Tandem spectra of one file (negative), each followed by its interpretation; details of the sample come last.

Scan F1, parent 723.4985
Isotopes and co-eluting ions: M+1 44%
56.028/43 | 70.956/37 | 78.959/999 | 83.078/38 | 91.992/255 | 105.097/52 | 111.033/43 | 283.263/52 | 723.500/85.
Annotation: Tentatively the lipid PA 38:4 (C41H73O8P, [M-H]-). This scan alone may not settle the call. Confidence 0.66. Eluted at 187 s. Collision energy 53.
Fragment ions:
  723.500 C41H72O8P- (precursor)
  78.959 O3P-

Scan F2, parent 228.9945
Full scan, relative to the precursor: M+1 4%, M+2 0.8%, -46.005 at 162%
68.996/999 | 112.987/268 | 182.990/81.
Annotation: Ion formula probably C4H3F6O4-. Confidence 0.84. Eluted at 189 s. Collision energy 53.
Fragment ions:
  182.990 C3HF6O2- (CH2O2 lost)
  68.996 CF3- (C3H3F3O4 lost)

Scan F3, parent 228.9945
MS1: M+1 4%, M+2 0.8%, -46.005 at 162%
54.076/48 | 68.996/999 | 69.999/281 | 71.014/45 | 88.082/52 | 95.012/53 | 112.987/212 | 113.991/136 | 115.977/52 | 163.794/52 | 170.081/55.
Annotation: Ion formula C4H3F6O4-; adduct and structure open. Likely class: Organooxygen compounds. This scan alone may not settle the call. Confidence 0.97. Eluted at 190 s. Collision energy 53.
Fragment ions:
  95.012 C3H2F3- (CHF3O4 lost)
  71.014 C3H3O2- (CF6O2 lost)
  68.996 CF3- (C3H3F3O4 lost)

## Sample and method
Source: Mus musculus
MS platform: Thermo Q Exactive Orbitrap
Material: duodenum intestinal content
Time: 4 h after injection
Dose: 3 µg per mouse
Treatment: intracerebroventricular leptin
Run details: sample source: Intestinal content; chromatography: HILIC; Merck SeQuant ZIC-HILIC (150 x 2.1 mm, 5 µm)
Title: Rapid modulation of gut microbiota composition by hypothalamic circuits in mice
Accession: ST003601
